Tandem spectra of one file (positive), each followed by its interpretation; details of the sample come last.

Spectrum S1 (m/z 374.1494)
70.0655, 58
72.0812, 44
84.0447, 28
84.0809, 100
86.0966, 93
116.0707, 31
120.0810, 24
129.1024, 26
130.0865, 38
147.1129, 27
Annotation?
Formula candidates: C22H20N3O3+, score 0.53. Top candidate: [M+H]+ of C22H19N3O3. Assuming C22H20N3O3+: fragment formulas: 130.0865 C6H12NO2+, 120.0810 C8H10N+, 116.0707 C5H10NO2+, 84.0809 C5H10N+, 84.0447 C4H6NO+, 72.0812 C4H10N+, 70.0655 C4H8N+. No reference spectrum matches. It comes off at 0.5 min.

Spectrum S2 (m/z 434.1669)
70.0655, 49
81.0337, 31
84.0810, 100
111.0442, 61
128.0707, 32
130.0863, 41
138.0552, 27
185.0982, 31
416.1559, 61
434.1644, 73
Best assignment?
Losses from the precursor: H2O to 416.1559. Formula candidates: C18H28NO11+, score 0.63. Assuming C18H28NO11+: assigned ions: 416.1559 C18H26NO10+, 138.0552 C7H8NO2+, 130.0863 C6H12NO2+, 128.0707 C6H10NO2+, 111.0442 C6H7O2+, 84.0810 C5H10N+, 81.0337 C5H5O+, 70.0655 C4H8N+. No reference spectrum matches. It comes off at 0.4 min.

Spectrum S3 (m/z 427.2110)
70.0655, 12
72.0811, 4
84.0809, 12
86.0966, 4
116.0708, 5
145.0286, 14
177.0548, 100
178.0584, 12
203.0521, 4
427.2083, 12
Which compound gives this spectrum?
Low-mass fragments fit 84.0809 C5H10N+, 70.0655 C4H8N+. No formula scored well. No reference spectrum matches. It comes off at 0.7 min.

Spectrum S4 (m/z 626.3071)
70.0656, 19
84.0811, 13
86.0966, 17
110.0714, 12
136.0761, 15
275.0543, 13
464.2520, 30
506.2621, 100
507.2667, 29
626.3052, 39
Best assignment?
Low-mass fragments fit 136.0761 C8H10NO+, 86.0966 C5H12N+, 84.0811 C5H10N+, 70.0656 C4H8N+. Commonly read as 86.0966 (leucine or isoleucine immonium), 70.0656 (proline immonium), though other structures fit. No formula scored well. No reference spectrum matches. It comes off at 2.2 min.

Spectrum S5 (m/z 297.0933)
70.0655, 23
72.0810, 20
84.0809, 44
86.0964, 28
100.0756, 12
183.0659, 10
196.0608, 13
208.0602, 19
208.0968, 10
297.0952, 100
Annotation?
Low-mass fragments fit 86.0964 C5H12N+, 84.0809 C5H10N+, 72.0810 C4H10N+, 70.0655 C4H8N+. Commonly read as 86.0964 (leucine or isoleucine immonium), 84.0809 (lysine or pipecolate immonium), 70.0655 (proline immonium), though other structures fit. No formula scored well. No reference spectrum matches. It comes off at 1.3 min.

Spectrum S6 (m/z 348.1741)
70.0654, 18 "C4H8N+"
72.0812, 12 "C4H10N+"
84.0809, 28 "C5H10N+"
86.0966, 100 "C5H12N+"
116.0706, 12 "C5H10NO2+"
130.0868, 13 "C6H12NO2+"
219.1344, 12 "C9H19N2O4+"
243.1344, 9 "C11H19N2O4+"
257.0894, 15 "C11H15NO6+•"
307.1392, 16
Best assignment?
Ion C14H26N3O7+, likely [M+H]+ of C14H25N3O7; structure open. This scan alone may not settle the call. It comes off at 0.6 min.
Chance of each structure for C14H25N3O7 [M+H]+: Leu-Ser-Glu, CC(C)CC(N)C(=O)NC(CO)C(=O)NC(CCC(=O)O)C(=O)O, p=11%; none of these, p=89%

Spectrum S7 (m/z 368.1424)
70.0655, 23 "C4H8N+"
84.0810, 86 "C5H10N+"
110.0714, 10 "C5H8N3+"
116.0709, 12 "C5H10NO2+"
120.0810, 12 "C8H10N+"
130.0865, 49 "C6H12NO2+"
136.0759, 100 "C8H10NO+"
188.0705, 19 "C11H10NO2+"
238.1263, 23
239.1037, 21 "C11H15N2O4+"
Identity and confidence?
Ion C16H22N3O7+, likely [M+H]+ of C16H21N3O7; structure open. This scan alone may not settle the call. It comes off at 0.5 min.

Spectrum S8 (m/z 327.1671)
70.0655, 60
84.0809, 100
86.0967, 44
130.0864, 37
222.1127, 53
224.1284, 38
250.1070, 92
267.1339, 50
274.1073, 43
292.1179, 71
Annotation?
Low-mass fragments fit 130.0864 C6H12NO2+, 86.0967 C5H12N+, 84.0809 C5H10N+, 70.0655 C4H8N+. Commonly read as 86.0967 (leucine or isoleucine immonium), 84.0809 (lysine or pipecolate immonium), 70.0655 (proline immonium), though other structures fit. No formula scored well. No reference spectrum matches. It comes off at 1.9 min.

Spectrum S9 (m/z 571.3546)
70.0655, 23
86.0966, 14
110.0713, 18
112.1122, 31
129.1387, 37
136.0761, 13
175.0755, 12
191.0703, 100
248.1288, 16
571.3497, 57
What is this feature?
Low-mass fragments fit 136.0761 C8H10NO+, 129.1387 C7H17N2+, 112.1122 C7H14N+, 110.0713 C5H8N3+, 86.0966 C5H12N+, 70.0655 C4H8N+. Commonly read as 110.0713 (histidine immonium), 70.0655 (proline immonium), though other structures fit. No formula scored well. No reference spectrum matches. It comes off at 2.1 min.

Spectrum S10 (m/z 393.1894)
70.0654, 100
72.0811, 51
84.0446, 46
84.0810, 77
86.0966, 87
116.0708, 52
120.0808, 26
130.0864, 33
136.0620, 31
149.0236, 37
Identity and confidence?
Low-mass fragments fit 130.0864 C6H12NO2+, 120.0808 C8H10N+, 116.0708 C5H10NO2+, 86.0966 C5H12N+, 84.0810 C5H10N+, 84.0446 C4H6NO+, 72.0811 C4H10N+, 70.0654 C4H8N+. Commonly read as 120.0808 (phenylalanine immonium), 86.0966 (leucine or isoleucine immonium), 84.0810 (lysine or pipecolate immonium), though other structures fit. No formula scored well. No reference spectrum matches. It comes off at 1.8 min.

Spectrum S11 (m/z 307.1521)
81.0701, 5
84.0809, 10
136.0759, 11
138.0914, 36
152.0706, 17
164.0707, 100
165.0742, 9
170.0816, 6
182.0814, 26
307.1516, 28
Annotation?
Low-mass fragments fit 170.0816 C8H12NO3+, 138.0914 C8H12NO+, 136.0759 C8H10NO+, 84.0809 C5H10N+, 81.0701 C6H9+. No formula scored well. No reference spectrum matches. It comes off at 2.5 min.

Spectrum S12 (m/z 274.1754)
70.0655, 28 "C4H8N+"
84.0810, 45 "C5H10N+"
86.0966, 30 "C5H12N+"
110.0601, 36 "C6H8NO+"
116.0707, 39 "C5H10NO2+"
130.0865, 51 "C6H12NO2+"
151.0867, 34
152.0708, 32
169.0973, 71 "C8H13N2O2+"
211.1079, 100 "C10H15N2O3+"
Which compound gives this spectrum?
Best ion formula, uncertain: C12H24N3O4+. It comes off at 0.6 min.

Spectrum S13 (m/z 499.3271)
70.0655, 11 "C4H8N+"
72.0811, 10 "C4H10N+"
84.0810, 23 "C5H10N+"
112.1122, 76 "C7H14N+"
129.1387, 53 "C7H17N2+"
206.1178, 65 "C12H16NO2+"
214.0475, 12 "C10H6N4O2+•"
277.1909, 19 "C16H25N2O2+"
309.1669, 16 "C15H23N3O4+•"
499.3282, 100 "C28H43N4O4+ precursor"
What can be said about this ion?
[M+H]+ of C28H42N4O4; a weak lead is O=C(CCc1ccccc1O)NCCCNCCCCNCCCNC(=O)CCc1ccccc1O or something close to it. It comes off at 2.0 min.
Chance of each structure for C28H42N4O4 [M+H]+: O=C(CCc1ccccc1O)NCCCNCCCCNCCCNC(=O)CCc1ccccc1O, p=17%; NCCCNCCCCN(CCCNC(=O)CCc1ccc(O)cc1)C(=O)CCc1ccc(O)cc1 (in silico), p=7%; O=C(CCc1ccc(O)cc1)NCCCNCCCCNCCCNC(=O)CCc1ccc(O)cc1, p=4%; none of these, p=72%

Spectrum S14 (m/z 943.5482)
70.0653, 9 "C4H8N+"
72.0810, 38 "C4H10N+"
180.0073, 5
206.1177, 38 "C12H16NO2+"
236.1286, 40 "C13H18NO3+"
299.8759, 5
383.1426, 5
472.2800, 100 "C26H38N3O5+"
473.2859, 25
744.7285, 6
Which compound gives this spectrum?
Best ion formula, uncertain: C52H75N6O10+. Another ion of the same compound would help confirm this. It comes off at 2.4 min.

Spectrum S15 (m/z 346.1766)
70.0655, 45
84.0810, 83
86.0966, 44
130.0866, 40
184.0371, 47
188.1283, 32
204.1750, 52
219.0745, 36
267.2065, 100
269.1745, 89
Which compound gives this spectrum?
Low-mass fragments fit 130.0866 C6H12NO2+, 86.0966 C5H12N+, 84.0810 C5H10N+, 70.0655 C4H8N+. Commonly read as 86.0966 (leucine or isoleucine immonium), 84.0810 (lysine or pipecolate immonium), 70.0655 (proline immonium), though other structures fit. No formula scored well. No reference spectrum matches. It comes off at 1.9 min.

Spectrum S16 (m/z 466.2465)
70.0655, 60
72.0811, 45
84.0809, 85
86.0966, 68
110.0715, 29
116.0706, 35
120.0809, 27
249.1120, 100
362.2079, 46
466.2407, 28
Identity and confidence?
Low-mass fragments fit 120.0809 C8H10N+, 116.0706 C5H10NO2+, 86.0966 C5H12N+, 84.0809 C5H10N+, 72.0811 C4H10N+, 70.0655 C4H8N+. Commonly read as 120.0809 (phenylalanine immonium), 86.0966 (leucine or isoleucine immonium), 84.0809 (lysine or pipecolate immonium), though other structures fit. No formula scored well. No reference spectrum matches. It comes off at 2.5 min.

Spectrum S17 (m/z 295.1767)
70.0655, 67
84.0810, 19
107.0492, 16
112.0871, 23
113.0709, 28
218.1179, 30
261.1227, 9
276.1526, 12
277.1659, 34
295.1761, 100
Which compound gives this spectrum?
Losses from the precursor: H2O to 277.1659. Formula candidates: C14H23N4O3+, score 0.83. Top candidate: [M+H]+ of C14H22N4O3. Assuming C14H23N4O3+: peaks explained: 277.1659 C14H21N4O2+, 218.1179 C13H16NO2+, 113.0709 C5H9N2O+, 112.0871 C5H10N3+, 107.0492 C7H7O+, 84.0810 C5H10N+, 70.0655 C4H8N+. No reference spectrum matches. It comes off at 0.7 min.

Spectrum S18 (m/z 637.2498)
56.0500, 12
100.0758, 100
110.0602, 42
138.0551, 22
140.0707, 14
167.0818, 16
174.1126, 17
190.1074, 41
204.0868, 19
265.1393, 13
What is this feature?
Low-mass fragments fit 140.0707 C7H10NO2+, 138.0551 C7H8NO2+, 110.0602 C6H8NO+, 100.0758 C5H10NO+, 56.0500 C3H6N+. No formula scored well. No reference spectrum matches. It comes off at 0.3 min.

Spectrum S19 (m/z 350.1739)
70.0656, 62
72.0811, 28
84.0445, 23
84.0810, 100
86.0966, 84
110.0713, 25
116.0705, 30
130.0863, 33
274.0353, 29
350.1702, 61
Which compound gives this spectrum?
Formula candidates: C14H28N3O5S+, score 0.71. Top candidate: [M+H]+ of C14H27N3O5S. Assuming C14H28N3O5S+: assigned ions: 130.0863 C6H12NO2+, 116.0705 C5H10NO2+, 110.0713 C5H8N3+, 86.0966 C5H12N+, 84.0810 C5H10N+, 84.0445 C4H6NO+, 72.0811 C4H10N+, 70.0656 C4H8N+. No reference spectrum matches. It comes off at 0.6 min.

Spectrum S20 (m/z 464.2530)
70.0656, 11 "C4H8N+"
72.0811, 5 "C4H10N+"
84.0811, 7 "C5H10N+"
86.0967, 15 "C5H12N+"
110.0712, 6 "C5H8N3+"
116.0703, 6 "C5H10NO2+"
120.0806, 5 "C8H10N+"
129.1019, 4 "C6H13N2O+"
156.0770, 5 "C6H10N3O2+"
464.2523, 100 "C25H35N3NaO4+ precursor"
What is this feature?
Best ion formula, uncertain: C25H35N3NaO4+. Another ion of the same compound would help confirm this. It comes off at 2.4 min.

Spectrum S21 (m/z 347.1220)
70.0655, 13 "C4H8N+"
72.0812, 11 "C4H10N+"
84.0809, 22 "C5H10N+"
86.0966, 100 "C5H12N+"
110.0713, 9
116.0706, 9 "C5H10NO2+"
219.1338, 13
243.1341, 11 "C11H19N2O4+"
257.0892, 12 "C12H14N2NaO3+"
347.1238, 25 "C15H20N2NaO6+ precursor"
What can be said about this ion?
Best ion formula, uncertain: C15H20N2NaO6+. Another ion of the same compound would help confirm this. It comes off at 0.6 min.

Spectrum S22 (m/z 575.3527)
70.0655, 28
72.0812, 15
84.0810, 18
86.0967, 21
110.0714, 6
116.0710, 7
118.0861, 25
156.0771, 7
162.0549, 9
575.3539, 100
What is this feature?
Low-mass fragments fit 118.0861 C5H12NO2+, 116.0710 C5H10NO2+, 86.0967 C5H12N+, 84.0810 C5H10N+, 72.0812 C4H10N+, 70.0655 C4H8N+. Commonly read as 86.0967 (leucine or isoleucine immonium), 84.0810 (lysine or pipecolate immonium), 70.0655 (proline immonium), though other structures fit. No formula scored well. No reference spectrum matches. It comes off at 2.1 min.

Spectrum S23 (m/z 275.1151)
70.0654, 14 "C4H8N+"
72.0811, 21 "C4H10N+"
84.0809, 19 "C5H10N+"
86.0965, 17 "C5H12N+"
116.0706, 13 "C5H10NO2+"
121.0648, 100 "C8H9O+"
122.0684, 12
126.0219, 15
232.9284, 17
233.0592, 13
Best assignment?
Best ion formula, uncertain: C13H20KN2O2+. Another ion of the same compound would help confirm this. It comes off at 0.9 min.

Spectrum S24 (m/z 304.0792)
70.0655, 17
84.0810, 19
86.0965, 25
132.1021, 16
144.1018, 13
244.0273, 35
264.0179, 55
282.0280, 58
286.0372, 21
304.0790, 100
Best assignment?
Low-mass fragments fit 132.1021 C6H14NO2+, 86.0965 C5H12N+, 84.0810 C5H10N+, 70.0655 C4H8N+. Commonly read as 86.0965 (leucine or isoleucine immonium), 84.0810 (lysine or pipecolate immonium), 70.0655 (proline immonium), though other structures fit. No formula scored well. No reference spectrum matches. It comes off at 1.6 min.

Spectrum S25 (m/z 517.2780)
70.0655, 38 "C4H8N+"
72.0812, 26 "C4H10N+"
84.0810, 36 "C5H10N+"
86.0966, 32 "C5H12N+"
110.0719, 19 "C5H8N3+"
116.0705, 24 "C5H10NO2+"
120.0811, 14 "C8H10N+"
137.0603, 7 "C8H9O2+"
156.0776, 21
517.2792, 100 "C28H38N4NaO4+ precursor"
Identity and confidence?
Ion C28H38N4NaO4+, likely [M+Na]+ of C28H38N4O4; structure open. Another ion of the same compound would help confirm this. It comes off at 2.0 min.

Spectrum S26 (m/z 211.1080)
82.0653, 21 "C5H8N+"
109.0761, 31 "C6H9N2+"
110.0601, 100 "C6H8NO+"
126.0550, 13 "C6H8NO2+"
127.0866, 67 "C6H11N2O+"
151.0867, 44 "C8H11N2O+"
152.0708, 37 "C8H10NO2+"
166.0973, 13
169.0973, 68 "C8H13N2O2+"
211.1067, 14 "C10H15N2O3+ precursor"
Best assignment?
Ion C10H15N2O3+, likely [M+H]+ of C10H14N2O3; structure open. It comes off at 0.5 min.

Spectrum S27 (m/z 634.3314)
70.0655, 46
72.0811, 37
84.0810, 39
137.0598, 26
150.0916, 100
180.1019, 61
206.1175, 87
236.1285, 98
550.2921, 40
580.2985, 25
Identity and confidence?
Losses from the precursor: 3 H2O to 580.2985. Low-mass fragments fit 150.0916 C9H12NO+, 84.0810 C5H10N+, 72.0811 C4H10N+, 70.0655 C4H8N+. Commonly read as 84.0810 (lysine or pipecolate immonium), 70.0655 (proline immonium), though other structures fit. Formula candidates: C32H48N3O10+, score 0.09. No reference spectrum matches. It comes off at 2.3 min.

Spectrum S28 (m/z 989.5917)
84.0810, 4
100.0758, 6 "C5H10NO+"
112.1123, 6 "C7H14N+"
155.1173, 5 "C8H15N2O+"
452.2540, 4
466.2710, 13
495.2968, 100
496.2998, 24
Which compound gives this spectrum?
Best ion formula, uncertain: C56H77N8O8+. It comes off at 2.0 min.

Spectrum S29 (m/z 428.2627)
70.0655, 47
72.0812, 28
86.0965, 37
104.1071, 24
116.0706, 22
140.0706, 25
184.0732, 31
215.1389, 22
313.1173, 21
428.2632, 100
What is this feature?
Low-mass fragments fit 116.0706 C5H10NO2+, 104.1071 C5H14NO+, 86.0965 C5H12N+, 72.0812 C4H10N+, 70.0655 C4H8N+. Commonly read as 104.1071 (choline), 70.0655 (proline immonium), though other structures fit. No formula scored well. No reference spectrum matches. It comes off at 2.2 min.

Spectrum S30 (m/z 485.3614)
70.0655, 22 "C4H8N+"
72.0812, 5 "C4H10N+"
84.0809, 15 "C5H10N+"
86.0965, 12 "C5H12N+"
102.0915, 100 "C5H12NO+"
116.0705, 5 "C5H10NO2+"
132.0657, 6 "C5H10NO3+"
229.1553, 6 "C11H21N2O3+"
302.1967, 5 "C15H28NO5+"
485.3575, 42 "C26H49N2O6+ precursor"
What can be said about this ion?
Tentatively CC1(C)CC(OC(=O)CCC(=O)OC2CC(C)(C)N(CCO)C(C)(C)C2)CC(C)(C)N1CCO (C26H48N2O6, [M+H]+). It comes off at 1.5 min.
Chance of each structure for C26H48N2O6 [M+H]+: CC1(C)CC(OC(=O)CCC(=O)OC2CC(C)(C)N(CCO)C(C)(C)C2)CC(C)(C)N1CCO, p=68%; CCON1C(C)(C)CC(OC(=O)CCC(=O)OC2CC(C)(C)N(OCC)C(C)(C)C2)CC1(C)C, p=4%; none of these, p=28%

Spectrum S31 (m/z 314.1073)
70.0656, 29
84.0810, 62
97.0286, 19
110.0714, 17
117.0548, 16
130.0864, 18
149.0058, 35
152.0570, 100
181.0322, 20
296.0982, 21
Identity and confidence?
Best ion formula, uncertain: C10H20NO10+. Another ion of the same compound would help confirm this. It comes off at 0.4 min.

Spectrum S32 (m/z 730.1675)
91.9279, 6
99.0557, 6 "C4H7N2O+"
136.0621, 33 "C5H6N5+ protonated adenine"
138.0544, 6
159.0590, 23 "C6H11N2OS+"
201.0696, 21
303.1364, 100
304.1401, 16
348.0705, 24
404.7104, 5
Annotation?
Likely 3'-dephospho-acetyl-coenzyme A, CC(=O)SCCNC(=O)CCNC(=O)C(O)C(C)(C)COP(=O)(O)OP(=O)(O)OCC1OC(n2cnc3c(N)ncnc32)C(O)C1O (C23H37N7O14P2S, [M+H]+). It comes off at 1.1 min.
Chance of each structure for C23H37N7O14P2S [M+H]+: 3'-dephospho-acetyl-coenzyme A, CC(=O)SCCNC(=O)CCNC(=O)C(O)C(C)(C)COP(=O)(O)OP(=O)(O)OCC1OC(n2cnc3c(N)ncnc32)C(O)C1O, p=71%; none of these, p=29%

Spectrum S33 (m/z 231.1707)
60.0813, 4 "C3H10N+"
69.0702, 5 "C5H9+"
72.0811, 5 "C4H10N+"
84.0809, 5 "C5H10N+"
85.0286, 31 "C4H5O2+"
86.0966, 100 "C5H12N+"
87.1000, 6
173.0809, 5
214.1800, 8
231.1709, 5 "C11H23N2O3+ precursor"
What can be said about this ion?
Ion C11H23N2O3+, likely [M+H]+ of C11H22N2O3; structure open. It comes off at 0.7 min.
Chance of each structure for C11H22N2O3 [M+H]+: H-Ile-Val-OH, CCC(C)C(N)C(=O)NC(C(=O)O)C(C)C, p=11%; Leucylvaline, CC(C)CC(N)C(=O)NC(C(=O)O)C(C)C, p=5%; none of these, p=84%

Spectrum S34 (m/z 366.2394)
70.0655, 39 "C4H8N+"
72.0811, 25 "C4H10N+"
84.0810, 44 "C5H10N+"
86.0967, 36 "C5H12N+"
100.0758, 46 "C5H10NO+"
116.0707, 19 "C5H10NO2+"
120.0809, 23 "C8H10N+"
137.0598, 27 "C8H9O2+"
236.1279, 99 "C13H18NO3+"
366.2400, 100 "C19H32N3O4+ precursor"
What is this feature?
Ion C19H32N3O4+, likely [M+H]+ of C19H31N3O4; structure open. It comes off at 1.6 min.
Chance of each structure for C19H31N3O4 [M+H]+: COc1cc(CCC(=O)NCCCNCCCCNC(C)=O)ccc1O (in silico), p=7%; COc1cc(CCC(=O)NCCCCNCCCNC(C)=O)ccc1O (in silico), p=6%; none of these, p=87%

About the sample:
Source: Mus musculus
MS platform: Q Exactive
Study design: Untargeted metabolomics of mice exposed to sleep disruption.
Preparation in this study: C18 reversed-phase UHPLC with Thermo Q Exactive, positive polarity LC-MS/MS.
Treatment: sleep disruption (group not specified)
Method: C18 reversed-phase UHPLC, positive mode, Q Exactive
Strain: C57BL/6N
Data set: ONR MouseStudy
Repository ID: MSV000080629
